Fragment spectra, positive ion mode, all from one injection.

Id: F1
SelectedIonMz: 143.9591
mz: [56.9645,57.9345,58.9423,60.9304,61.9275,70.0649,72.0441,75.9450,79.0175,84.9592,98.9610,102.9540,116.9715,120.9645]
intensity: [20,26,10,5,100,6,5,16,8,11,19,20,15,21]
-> Likely inorganic or metal-containing ion. Elutes at 12.0 min.

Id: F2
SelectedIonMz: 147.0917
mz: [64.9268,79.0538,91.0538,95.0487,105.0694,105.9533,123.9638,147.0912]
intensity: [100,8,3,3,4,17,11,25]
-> Ion formula probably C9H11N2+. The call may need more than this one scan. Some main peaks are unassigned, so the spectrum may be mixed. Elutes at 12.0 min.

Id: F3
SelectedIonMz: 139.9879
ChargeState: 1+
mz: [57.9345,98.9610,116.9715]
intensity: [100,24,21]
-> Likely inorganic or metal-containing ion. Elutes at 12.1 min.

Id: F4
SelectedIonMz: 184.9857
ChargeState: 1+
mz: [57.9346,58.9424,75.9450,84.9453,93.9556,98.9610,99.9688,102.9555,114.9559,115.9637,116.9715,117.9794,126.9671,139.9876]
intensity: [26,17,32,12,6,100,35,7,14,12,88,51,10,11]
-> Likely inorganic or metal-containing ion. Elutes at 12.1 min.

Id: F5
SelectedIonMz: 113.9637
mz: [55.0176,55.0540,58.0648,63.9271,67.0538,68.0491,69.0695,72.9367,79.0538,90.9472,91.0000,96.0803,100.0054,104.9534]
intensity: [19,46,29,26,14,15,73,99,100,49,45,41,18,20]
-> Unknown. Elutes at 12.1 min.

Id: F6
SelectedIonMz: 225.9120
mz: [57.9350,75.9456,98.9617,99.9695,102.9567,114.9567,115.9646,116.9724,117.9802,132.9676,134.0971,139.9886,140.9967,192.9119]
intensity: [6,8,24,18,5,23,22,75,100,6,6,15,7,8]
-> Likely inorganic or metal-containing ion. Elutes at 12.1 min.

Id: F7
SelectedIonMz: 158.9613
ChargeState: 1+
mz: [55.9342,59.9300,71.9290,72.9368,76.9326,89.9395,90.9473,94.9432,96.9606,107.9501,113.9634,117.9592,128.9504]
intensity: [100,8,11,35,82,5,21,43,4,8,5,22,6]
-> Likely inorganic or metal-containing ion. Elutes at 12.0 min.

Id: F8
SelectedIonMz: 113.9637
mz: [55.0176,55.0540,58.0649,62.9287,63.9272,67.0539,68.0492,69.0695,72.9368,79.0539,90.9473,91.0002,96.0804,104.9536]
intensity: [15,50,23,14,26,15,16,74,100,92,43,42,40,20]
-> No confident match or formula. Elutes at 12.0 min.

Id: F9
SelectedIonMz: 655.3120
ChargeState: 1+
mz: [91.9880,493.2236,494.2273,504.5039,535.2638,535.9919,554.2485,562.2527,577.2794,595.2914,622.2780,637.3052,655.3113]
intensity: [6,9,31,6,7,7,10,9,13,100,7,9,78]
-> Composition C37H43N4O7+; not identified further. A better scan would help confirm this. Elutes at 12.0 min.

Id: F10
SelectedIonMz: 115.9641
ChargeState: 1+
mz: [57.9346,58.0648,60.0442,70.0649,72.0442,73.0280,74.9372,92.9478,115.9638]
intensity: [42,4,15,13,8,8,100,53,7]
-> Probably not a sample metabolite as such: nickel adduct ion, NiC2H4NO+. Elutes at 12.1 min.

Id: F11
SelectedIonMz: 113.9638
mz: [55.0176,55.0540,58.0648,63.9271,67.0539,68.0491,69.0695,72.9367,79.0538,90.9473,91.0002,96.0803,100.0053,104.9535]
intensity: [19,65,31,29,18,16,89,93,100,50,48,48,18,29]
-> Not annotated. Elutes at 12.2 min.

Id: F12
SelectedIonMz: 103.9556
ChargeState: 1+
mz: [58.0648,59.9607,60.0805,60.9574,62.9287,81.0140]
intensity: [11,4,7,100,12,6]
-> Likely inorganic or metal-containing ion. Elutes at 12.1 min.

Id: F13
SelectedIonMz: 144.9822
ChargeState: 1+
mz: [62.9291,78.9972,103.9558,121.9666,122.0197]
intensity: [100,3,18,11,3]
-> Likely inorganic or metal-containing ion. Elutes at 12.0 min.

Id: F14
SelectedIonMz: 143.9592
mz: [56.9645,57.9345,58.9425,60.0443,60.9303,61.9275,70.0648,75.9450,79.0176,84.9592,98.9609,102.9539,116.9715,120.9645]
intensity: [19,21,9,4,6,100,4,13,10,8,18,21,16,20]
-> Likely inorganic or metal-containing ion. Elutes at 12.1 min.

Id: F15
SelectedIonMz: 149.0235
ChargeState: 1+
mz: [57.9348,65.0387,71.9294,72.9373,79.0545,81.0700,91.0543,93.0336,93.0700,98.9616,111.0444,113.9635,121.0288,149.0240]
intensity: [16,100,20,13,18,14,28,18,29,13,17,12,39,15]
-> Composition C8H5O3+; not identified further. Some main peaks are unassigned, so the spectrum may be mixed. Elutes at 12.0 min.

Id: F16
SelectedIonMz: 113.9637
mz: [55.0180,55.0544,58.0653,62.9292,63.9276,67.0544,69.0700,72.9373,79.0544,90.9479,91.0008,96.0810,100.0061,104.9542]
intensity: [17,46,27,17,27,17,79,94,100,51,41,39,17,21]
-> Not annotated. Elutes at 12.1 min.

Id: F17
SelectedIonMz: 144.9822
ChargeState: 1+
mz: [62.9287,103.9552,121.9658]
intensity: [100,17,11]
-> Likely inorganic or metal-containing ion. Elutes at 12.1 min.

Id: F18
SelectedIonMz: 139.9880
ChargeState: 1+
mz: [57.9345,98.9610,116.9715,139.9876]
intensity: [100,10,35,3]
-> Likely inorganic or metal-containing ion. Elutes at 12.2 min.

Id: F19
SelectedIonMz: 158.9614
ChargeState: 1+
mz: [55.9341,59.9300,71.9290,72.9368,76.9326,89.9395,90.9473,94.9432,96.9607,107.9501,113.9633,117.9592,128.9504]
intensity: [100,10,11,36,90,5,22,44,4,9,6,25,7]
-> Likely inorganic or metal-containing ion. Elutes at 12.1 min.

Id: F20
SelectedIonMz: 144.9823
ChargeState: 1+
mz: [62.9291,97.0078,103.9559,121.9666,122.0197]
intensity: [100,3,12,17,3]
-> Likely inorganic or metal-containing ion. Elutes at 12.1 min.

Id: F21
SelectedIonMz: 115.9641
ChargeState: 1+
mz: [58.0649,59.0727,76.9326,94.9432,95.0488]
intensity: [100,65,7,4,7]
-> Probably not a sample metabolite as such: nickel adduct ion, NiC2H4NO+. A better scan would help confirm this. Elutes at 12.2 min.

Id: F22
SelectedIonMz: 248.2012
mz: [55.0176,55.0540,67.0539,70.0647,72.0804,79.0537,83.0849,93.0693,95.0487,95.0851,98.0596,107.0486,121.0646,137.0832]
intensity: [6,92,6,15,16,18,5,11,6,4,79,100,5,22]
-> Ion C16H26NO+, likely [M+H]+ of C16H25NO; structure open. Elutes at 12.0 min.
Fragment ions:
- 55.0176 C3H3O+
- 55.0540 C4H7+
- 67.0539 C5H7+
- 70.0647 C4H8N+
- 72.0804 C4H10N+
- 79.0537 C6H7+
- 83.0849 C6H11+
- 93.0693 C7H9+
- 95.0487 C6H7O+
- 95.0851 C7H11+
- 98.0596 C5H8NO+
- 107.0486 C7H7O+
- 121.0646 C8H9O+
- 137.0832 C8H11NO+•

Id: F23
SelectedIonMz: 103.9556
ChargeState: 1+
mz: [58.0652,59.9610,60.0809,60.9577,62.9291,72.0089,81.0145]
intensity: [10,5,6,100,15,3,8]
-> Likely inorganic or metal-containing ion. Elutes at 12.0 min.

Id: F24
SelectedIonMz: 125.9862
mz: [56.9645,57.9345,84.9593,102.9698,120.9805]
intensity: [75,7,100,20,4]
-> Probably not a sample metabolite as such: calcium adduct ion, CaC3H4NO2+. Elutes at 12.0 min.

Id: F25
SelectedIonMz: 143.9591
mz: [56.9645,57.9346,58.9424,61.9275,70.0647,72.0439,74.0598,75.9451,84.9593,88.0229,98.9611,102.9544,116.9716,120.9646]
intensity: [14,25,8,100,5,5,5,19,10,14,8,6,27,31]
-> Likely inorganic or metal-containing ion. Elutes at 12.2 min.

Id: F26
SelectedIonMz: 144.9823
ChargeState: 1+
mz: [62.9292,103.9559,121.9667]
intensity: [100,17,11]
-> Likely inorganic or metal-containing ion. Elutes at 12.2 min.

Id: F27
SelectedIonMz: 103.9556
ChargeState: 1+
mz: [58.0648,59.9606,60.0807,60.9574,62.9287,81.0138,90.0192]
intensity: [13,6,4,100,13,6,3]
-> Likely inorganic or metal-containing ion. Elutes at 12.0 min.

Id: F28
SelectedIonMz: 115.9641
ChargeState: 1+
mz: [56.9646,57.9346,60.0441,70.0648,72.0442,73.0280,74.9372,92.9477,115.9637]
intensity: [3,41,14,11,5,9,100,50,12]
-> Probably not a sample metabolite as such: nickel adduct ion, NiC2H4NO+. Elutes at 12.0 min.

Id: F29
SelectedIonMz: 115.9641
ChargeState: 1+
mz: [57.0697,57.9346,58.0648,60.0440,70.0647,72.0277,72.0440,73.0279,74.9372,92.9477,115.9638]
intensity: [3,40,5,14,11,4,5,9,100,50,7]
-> Probably not a sample metabolite as such: nickel adduct ion, NiC2H4NO+. Elutes at 12.1 min.

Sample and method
Organism: Piper nigrum
This injection: method: Orbitrap ID-X, LC-MS/MS
Title: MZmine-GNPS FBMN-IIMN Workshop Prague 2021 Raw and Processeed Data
